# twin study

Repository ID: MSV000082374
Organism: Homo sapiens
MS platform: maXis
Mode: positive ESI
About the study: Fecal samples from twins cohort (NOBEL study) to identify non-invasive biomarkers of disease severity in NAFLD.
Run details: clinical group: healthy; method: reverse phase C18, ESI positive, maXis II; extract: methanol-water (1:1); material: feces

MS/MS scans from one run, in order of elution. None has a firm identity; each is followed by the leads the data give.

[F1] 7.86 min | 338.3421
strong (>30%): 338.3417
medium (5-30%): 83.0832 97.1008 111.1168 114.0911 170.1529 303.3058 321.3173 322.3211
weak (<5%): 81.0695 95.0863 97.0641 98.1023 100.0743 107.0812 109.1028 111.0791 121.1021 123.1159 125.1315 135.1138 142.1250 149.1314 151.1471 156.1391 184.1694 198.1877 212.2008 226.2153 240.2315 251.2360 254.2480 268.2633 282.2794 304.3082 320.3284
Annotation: Ion formula C22H44NO+; adduct and structure open. Likely class: Fatty Acyls.
Fragment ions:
  m/z 81.0695 C6H9+
  m/z 95.0863 C7H11+
  m/z 97.0641 C6H9O+
  m/z 97.1008 C7H13+
  m/z 100.0743 C5H10NO+
  m/z 111.0791 C7H11O+
  m/z 111.1168 C8H15+
  m/z 114.0911 C6H12NO+
  m/z 123.1159 C9H15+
  m/z 125.1315 C9H17+
  m/z 149.1314 C11H17+ (loss of C11H27NO)
  m/z 151.1471 C11H19+ (loss of C11H25NO)
  m/z 170.1529 C10H20NO+ (loss of C12H24)
  m/z 184.1694 C11H22NO+ (loss of C11H22)
  m/z 212.2008 C13H26NO+ (loss of C9H18)
  m/z 226.2153 C14H28NO+ (loss of C8H16)
  m/z 240.2315 C15H30NO+ (loss of C7H14)
  m/z 251.2360 C17H31O+ (loss of C5H13N)
  m/z 254.2480 C16H32NO+ (loss of C6H12)
  m/z 268.2633 C17H34NO+ (loss of C5H10)
  m/z 282.2794 C18H36NO+ (loss of C4H8)
  m/z 320.3284 C22H42N+ (loss of H2O)
  m/z 338.3417 precursor

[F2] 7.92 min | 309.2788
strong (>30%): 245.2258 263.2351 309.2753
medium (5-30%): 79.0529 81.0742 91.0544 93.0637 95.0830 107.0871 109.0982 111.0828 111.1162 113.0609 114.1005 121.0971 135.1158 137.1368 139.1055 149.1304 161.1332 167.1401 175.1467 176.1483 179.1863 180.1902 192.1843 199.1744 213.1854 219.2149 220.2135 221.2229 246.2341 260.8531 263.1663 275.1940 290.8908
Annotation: Probably FA 18:2 ethyl ester, C20H36O2, as [M+H]+.

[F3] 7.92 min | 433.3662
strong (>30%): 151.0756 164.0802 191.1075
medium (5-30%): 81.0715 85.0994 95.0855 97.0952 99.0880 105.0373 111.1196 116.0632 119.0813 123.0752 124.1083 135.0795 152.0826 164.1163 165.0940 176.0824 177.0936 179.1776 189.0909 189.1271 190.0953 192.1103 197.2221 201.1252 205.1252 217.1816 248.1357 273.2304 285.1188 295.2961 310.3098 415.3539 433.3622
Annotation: Tentative composition C28H49O3+. A better scan would help confirm this.

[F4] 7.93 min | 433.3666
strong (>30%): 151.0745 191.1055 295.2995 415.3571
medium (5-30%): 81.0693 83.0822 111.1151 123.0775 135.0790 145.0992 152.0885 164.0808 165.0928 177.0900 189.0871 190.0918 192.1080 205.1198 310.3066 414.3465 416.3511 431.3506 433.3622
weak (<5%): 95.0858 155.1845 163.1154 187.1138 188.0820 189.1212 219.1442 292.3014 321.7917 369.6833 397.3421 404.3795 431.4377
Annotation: Tentative composition C28H49O3+.
Fragment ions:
  m/z 81.0693 C6H9+
  m/z 135.0790 C9H11O+
  m/z 151.0745 C9H11O2+
  m/z 177.0900 C11H13O2+
  m/z 191.1055 C12H15O2+
  m/z 295.2995 C20H39O+ (loss of C8H10O2)
  m/z 415.3571 C28H47O2+ (loss of H2O)
  m/z 433.3622 precursor
Chance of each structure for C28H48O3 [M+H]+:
  10% 13'-Hydroxy-gamma-tocopherol, Cc1c(O)cc2c(c1C)OC(C)(CCCC(C)CCCC(C)CCCC(C)CO)CC2
  3% Cc1c(O)cc2c(c1C)OC(C)(CCCC(C)CCCC(C)CCCC(C)C)C(O)C2 (in silico)
  3% Cc1cc(O)c(C)c2c1OC(C)(CCCC(C)CCCC(C)CCCC(C)CO)CC2 (in silico)
  84% none of these

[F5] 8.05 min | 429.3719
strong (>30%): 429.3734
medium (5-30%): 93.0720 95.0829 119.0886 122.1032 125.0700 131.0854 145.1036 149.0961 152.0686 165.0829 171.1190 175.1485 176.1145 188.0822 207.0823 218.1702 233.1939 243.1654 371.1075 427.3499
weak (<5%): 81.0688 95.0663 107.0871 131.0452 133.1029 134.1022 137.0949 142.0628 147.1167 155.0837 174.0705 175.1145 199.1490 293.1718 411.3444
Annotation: Tentative composition C29H49O2+. A better scan would help confirm this.

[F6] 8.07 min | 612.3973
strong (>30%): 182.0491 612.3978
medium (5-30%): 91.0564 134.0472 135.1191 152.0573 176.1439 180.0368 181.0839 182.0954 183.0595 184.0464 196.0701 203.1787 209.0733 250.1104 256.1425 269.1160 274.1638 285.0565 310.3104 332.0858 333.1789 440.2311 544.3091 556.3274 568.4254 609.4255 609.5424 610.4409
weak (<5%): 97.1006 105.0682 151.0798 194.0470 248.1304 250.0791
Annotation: Fragments with one fitting formula: 97.1006 C7H13+.

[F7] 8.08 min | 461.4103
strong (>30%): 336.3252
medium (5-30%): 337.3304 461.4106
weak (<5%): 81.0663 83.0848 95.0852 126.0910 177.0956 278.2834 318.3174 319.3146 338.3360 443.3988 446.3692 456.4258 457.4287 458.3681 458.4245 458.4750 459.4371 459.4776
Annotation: Formula candidates: C29H53N2O2+ (54% of fragment height). The first would be C29H52N2O2 as [M+H]+. If C29H53N2O2+: main product ions: 336.3252 C22H42NO+, 126.0910 C7H12NO+.

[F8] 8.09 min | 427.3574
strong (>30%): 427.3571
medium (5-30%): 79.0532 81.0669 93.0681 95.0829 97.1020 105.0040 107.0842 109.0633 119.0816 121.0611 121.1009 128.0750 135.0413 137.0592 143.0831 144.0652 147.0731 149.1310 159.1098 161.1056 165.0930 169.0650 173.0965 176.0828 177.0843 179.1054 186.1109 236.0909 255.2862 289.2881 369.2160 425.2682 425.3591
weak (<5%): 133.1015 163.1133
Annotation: Tentative composition C29H47O2+.

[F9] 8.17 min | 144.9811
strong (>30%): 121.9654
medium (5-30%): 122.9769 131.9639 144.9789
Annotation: Reads as inorganic or metal-containing ion.

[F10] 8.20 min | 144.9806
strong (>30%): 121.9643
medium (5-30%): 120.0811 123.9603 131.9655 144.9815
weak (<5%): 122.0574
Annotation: Reads as inorganic or metal-containing ion.

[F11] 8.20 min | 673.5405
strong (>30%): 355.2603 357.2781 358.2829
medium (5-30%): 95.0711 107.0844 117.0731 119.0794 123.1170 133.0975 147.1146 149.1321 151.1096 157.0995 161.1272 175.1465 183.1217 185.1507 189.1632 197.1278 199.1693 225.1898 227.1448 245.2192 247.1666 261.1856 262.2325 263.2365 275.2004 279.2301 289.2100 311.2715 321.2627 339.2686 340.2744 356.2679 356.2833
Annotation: Likely CCCCCCCCC=CCCCCCCCC(=O)OC1CCC2(C)C(C1)CC(O)C1C2CC(O)C2(C)C(C(C)CCC(=O)O)CCC12 or a close isomer (C42H72O6, [M+H]+).
Fragment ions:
  m/z 107.0844 C8H11+
  m/z 123.1170 C9H15+
  m/z 149.1321 C11H17+
  m/z 157.0995 C12H13+
  m/z 175.1465 C13H19+
  m/z 189.1632 C14H21+
  m/z 199.1693 C12H23O2+
  m/z 247.1666 C16H23O2+
  m/z 261.1856 C17H25O2+
  m/z 263.2365 C18H31O+
  m/z 275.2004 C18H27O2+
  m/z 279.2301 C18H31O2+
  m/z 311.2715 C23H35+
  m/z 321.2627 C17H37O5+
  m/z 339.2686 C24H35O+
  m/z 340.2744 C24H36O+•
  m/z 355.2603 C24H35O2+
  m/z 356.2679 C24H36O2+•
  m/z 357.2781 C24H37O2+

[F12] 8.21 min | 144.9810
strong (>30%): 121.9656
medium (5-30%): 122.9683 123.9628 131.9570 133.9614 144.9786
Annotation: Reads as inorganic or metal-containing ion.

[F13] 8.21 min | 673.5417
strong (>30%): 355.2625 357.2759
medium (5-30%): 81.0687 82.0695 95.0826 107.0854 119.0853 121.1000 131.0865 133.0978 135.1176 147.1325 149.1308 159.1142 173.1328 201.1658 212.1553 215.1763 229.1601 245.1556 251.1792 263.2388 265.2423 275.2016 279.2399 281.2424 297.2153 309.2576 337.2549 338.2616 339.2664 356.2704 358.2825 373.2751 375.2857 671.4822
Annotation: [M+H]+ of C42H72O6; a weak lead is CCCCCCCCC=CCCCCCCCC(=O)OC1CCC2(C)C(C1)CC(O)C1C2CC(O)C2(C)C(C(C)CCC(=O)O)CCC12 or something close to it. Likely class: Steroids and steroid derivatives.
Fragment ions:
  m/z 81.0687 C6H9+
  m/z 107.0854 C8H11+
  m/z 119.0853 C9H11+
  m/z 121.1000 C9H13+
  m/z 149.1308 C11H17+
  m/z 173.1328 C13H17+
  m/z 251.1792 C19H23+
  m/z 309.2576 C23H33+
  m/z 337.2549 C17H37O6+
  m/z 339.2664 C24H35O+
  m/z 355.2625 C24H35O2+
  m/z 356.2704 C24H36O2+•
  m/z 357.2759 C24H37O2+
  m/z 358.2825 C24H38O2+•
  m/z 375.2857 C24H39O3+

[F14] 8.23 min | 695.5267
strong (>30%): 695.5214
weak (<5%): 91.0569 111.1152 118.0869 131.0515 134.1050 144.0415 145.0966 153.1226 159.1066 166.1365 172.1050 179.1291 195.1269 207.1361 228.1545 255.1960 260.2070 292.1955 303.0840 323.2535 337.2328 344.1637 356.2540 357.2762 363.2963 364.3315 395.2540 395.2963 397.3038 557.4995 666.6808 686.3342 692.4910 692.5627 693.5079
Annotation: Tentative composition C42H72NaO6+. Another ion of the same compound would help confirm this.

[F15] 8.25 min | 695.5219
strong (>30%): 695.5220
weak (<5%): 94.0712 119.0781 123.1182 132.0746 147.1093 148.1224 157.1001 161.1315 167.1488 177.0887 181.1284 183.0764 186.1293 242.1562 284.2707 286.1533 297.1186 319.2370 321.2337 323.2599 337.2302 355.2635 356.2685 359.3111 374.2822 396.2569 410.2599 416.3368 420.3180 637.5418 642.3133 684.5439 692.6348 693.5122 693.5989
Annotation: Ion formula C42H72NaO6+; adduct and structure open. Another ion of the same compound would help confirm this.

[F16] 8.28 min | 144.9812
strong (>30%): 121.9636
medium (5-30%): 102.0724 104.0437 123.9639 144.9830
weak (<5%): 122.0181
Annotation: Tentative composition C2H7ClO3P+. Some main peaks are unassigned, so the spectrum may be mixed.
